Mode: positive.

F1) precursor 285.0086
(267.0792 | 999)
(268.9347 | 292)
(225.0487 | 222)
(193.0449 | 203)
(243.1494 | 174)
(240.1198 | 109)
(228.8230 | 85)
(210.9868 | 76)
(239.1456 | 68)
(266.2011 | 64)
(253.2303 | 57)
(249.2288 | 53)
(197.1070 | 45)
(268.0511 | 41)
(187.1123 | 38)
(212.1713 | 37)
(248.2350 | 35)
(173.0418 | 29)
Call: Reads as inorganic or metal-containing ion. A better scan would help confirm this. (p = 0.78). Observed at 22.6 min.

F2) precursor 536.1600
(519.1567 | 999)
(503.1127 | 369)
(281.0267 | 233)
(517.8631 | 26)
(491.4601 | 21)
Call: Reads as siloxane background ion. A better scan would help confirm this. (p = 0.93). Observed at 22.6 min.

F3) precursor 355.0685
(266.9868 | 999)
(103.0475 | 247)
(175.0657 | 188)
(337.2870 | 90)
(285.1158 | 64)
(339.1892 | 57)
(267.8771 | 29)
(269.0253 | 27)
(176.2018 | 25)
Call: Reads as siloxane background ion. A better scan would help confirm this. (p = 0.93). Observed at 22.7 min.

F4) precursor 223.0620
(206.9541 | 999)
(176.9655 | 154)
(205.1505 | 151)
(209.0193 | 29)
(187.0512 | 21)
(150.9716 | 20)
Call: Reads as siloxane background ion. A better scan would help confirm this. (p = 0.93). Observed at 22.7 min.

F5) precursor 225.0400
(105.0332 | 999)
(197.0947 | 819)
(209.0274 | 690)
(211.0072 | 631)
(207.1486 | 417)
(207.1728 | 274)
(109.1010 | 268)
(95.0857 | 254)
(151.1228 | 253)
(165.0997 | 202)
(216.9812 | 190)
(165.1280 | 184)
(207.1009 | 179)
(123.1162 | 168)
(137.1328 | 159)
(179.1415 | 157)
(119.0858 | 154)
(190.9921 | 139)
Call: Unassigned. Observed at 22.7 min.

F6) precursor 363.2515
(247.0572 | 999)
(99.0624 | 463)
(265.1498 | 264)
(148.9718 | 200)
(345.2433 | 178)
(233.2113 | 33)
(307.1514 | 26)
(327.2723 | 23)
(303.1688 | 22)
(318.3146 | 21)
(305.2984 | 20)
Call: Composition C22H35O4+; not identified further. A better scan would help confirm this. Much of the strong signal is not assigned to this ion. Observed at 22.8 min.

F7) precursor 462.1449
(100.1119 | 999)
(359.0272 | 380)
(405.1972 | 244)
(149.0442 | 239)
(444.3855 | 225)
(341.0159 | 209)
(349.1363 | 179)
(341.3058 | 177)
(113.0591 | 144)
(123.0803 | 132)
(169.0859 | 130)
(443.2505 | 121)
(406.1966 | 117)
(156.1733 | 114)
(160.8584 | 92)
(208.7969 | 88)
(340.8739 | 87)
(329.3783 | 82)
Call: Reads as siloxane background ion. (p = 0.95). Observed at 22.8 min.

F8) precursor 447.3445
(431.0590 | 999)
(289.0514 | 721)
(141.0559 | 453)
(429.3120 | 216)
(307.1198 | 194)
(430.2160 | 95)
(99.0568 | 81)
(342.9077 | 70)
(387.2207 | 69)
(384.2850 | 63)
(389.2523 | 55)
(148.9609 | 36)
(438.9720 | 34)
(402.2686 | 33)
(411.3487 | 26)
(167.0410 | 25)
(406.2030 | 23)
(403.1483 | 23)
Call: Ion formula probably C28H47O4+. A better scan would help confirm this. Much of the strong signal is not assigned to this ion. Observed at 23.0 min.

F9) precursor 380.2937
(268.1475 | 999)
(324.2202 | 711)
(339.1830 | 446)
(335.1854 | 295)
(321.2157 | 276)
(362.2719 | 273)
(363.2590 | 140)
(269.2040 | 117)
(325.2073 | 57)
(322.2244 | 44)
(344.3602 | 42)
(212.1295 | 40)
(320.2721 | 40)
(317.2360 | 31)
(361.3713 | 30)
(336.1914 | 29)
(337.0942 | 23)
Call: Composition C26H38NO+; not identified further. A better scan would help confirm this. Much of the strong signal is not assigned to this ion. Observed at 23.1 min.

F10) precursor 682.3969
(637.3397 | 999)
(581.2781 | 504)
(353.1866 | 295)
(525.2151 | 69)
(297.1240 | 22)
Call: Precursor loses C2H7N to 637.3397. Observed at 23.5 min.

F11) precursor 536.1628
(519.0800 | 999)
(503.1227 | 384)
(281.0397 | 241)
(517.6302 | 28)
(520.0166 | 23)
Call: Reads as siloxane background ion. A better scan would help confirm this. (p = 0.93). Observed at 23.7 min.

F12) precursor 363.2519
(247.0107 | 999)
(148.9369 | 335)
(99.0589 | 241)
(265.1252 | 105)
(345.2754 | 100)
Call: Composition C22H35O4+; not identified further. A better scan would help confirm this. Much of the strong signal is not assigned to this ion. Observed at 23.8 min.

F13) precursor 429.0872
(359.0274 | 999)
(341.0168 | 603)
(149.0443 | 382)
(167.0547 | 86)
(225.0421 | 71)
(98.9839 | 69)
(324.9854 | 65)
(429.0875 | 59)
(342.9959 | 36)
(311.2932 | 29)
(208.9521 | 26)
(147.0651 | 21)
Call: Reads as siloxane background ion. (p = 0.95). Observed at 23.8 min.

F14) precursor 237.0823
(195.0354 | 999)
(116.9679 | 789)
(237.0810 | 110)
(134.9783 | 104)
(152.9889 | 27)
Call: Probably not a sample metabolite as such: calcium adduct ion, CaC8H21O3S+. (p = 0.93). Observed at 23.9 min.

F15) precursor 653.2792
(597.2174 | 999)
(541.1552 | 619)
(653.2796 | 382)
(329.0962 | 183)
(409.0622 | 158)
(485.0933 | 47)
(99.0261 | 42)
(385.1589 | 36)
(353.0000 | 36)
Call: Tentative formulas, best first: C36H42N2NaO8+ (score 0.14, explains 95%). Precursor loses C4H8 to 597.2174. Observed at 24.1 min.

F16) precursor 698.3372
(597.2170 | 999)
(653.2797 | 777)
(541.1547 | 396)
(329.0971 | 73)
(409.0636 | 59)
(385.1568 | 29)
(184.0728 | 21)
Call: Tentative formulas, best first: C38H49N3NaO8+ (score 0.11, explains 87%). Precursor loses C2H7N to 653.2797. Observed at 24.1 min.

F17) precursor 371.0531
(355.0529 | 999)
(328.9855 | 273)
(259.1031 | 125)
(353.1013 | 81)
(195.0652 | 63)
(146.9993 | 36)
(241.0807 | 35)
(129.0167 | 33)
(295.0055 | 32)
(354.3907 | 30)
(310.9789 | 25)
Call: Reads as metal adduct ion. A better scan would help confirm this. (p = 0.74). Observed at 24.7 min.

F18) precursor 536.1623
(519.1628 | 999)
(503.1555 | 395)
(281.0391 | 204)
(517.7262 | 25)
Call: Reads as siloxane background ion. A better scan would help confirm this. (p = 0.93). Observed at 24.8 min.

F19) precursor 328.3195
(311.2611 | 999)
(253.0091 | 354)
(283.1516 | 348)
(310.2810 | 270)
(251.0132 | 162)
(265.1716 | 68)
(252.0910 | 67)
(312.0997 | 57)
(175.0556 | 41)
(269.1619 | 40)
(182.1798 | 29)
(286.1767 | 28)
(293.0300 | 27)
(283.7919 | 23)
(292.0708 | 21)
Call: Ion formula probably C20H42NO2+. Much of the strong signal is not assigned to this ion. Observed at 24.9 min.

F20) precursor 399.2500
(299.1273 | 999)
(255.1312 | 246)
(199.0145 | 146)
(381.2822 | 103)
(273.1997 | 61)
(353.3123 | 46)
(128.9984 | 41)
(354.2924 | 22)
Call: Composition C18H40O7P+; not identified further. A better scan would help confirm this. Observed at 25.0 min.

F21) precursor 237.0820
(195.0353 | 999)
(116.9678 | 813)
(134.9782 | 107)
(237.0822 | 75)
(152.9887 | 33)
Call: Probably not a sample metabolite as such: calcium adduct ion, CaC8H21O3S+. (p = 0.93). Observed at 25.1 min.

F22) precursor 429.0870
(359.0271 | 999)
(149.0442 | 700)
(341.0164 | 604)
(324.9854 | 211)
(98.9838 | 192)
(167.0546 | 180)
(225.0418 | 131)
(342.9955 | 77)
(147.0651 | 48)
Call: Reads as siloxane background ion. (p = 0.95). Observed at 25.1 min.

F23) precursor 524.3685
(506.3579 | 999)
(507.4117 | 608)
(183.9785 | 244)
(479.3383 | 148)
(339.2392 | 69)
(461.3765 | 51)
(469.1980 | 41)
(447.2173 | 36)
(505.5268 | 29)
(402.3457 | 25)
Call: Ion formula probably C26H55NO7P+. Observed at 25.2 min.

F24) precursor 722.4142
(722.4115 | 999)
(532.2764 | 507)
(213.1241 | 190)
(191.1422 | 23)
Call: Ion C42H57N3NaO6+, likely [M+Na]+ of C42H57N3O6; structure open. (p = 0.89). Observed at 25.4 min.
Peak formulas, by exact mass: 722.4115 precursor; 532.2764 C29H39N3NaO5+; 213.1241 C13H18NaO+; 191.1422 C13H19O+
Structure candidates for C42H57N3O6 [M+Na]+, most likely first: Antioxidant TH-1790, Cc1cc(C(C)(C)C)c(O)c(C)c1Cn1c(=O)n(Cc2c(C)cc(C(C)(C)C)c(O)c2C)c(=O)n(Cc2c(C)cc(C(C)(C)C)c(O)c2C)c1=O (0.30); CCc1cc(Cn2c(=O)n(Cc3cc(CC)c(O)c(C(C)(C)C)c3)c(=O)n(Cc3cc(CC)c(O)c(C(C)(C)C)c3)c2=O)cc(C(C)(C)C)c1O (0.04); CC(C)c1cc(Cn2c(=O)n(Cc3cc(C(C)C)c(O)c(C(C)C)c3)c(=O)n(Cc3cc(C(C)C)c(O)c(C(C)C)c3)c2=O)cc(C(C)C)c1O (0.04); something else (0.62)

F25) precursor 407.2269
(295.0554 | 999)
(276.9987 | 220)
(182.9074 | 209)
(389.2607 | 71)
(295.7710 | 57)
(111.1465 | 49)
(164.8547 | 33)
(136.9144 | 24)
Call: Composition C20H39O4S2+; not identified further. A better scan would help confirm this. Much of the strong signal is not assigned to this ion. Observed at 25.6 min.

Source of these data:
Sample origin: Mus musculus
MS platform: LTQ Orbitrap Velos
Preparation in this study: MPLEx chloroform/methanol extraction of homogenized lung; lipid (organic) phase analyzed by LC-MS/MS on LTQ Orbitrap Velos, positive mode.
Run details: material: lung; time: 4 days; treatment: mock infection (PBS); method: lipidomics LC-MS/MS positive mode, LTQ Orbitrap Velos
Study: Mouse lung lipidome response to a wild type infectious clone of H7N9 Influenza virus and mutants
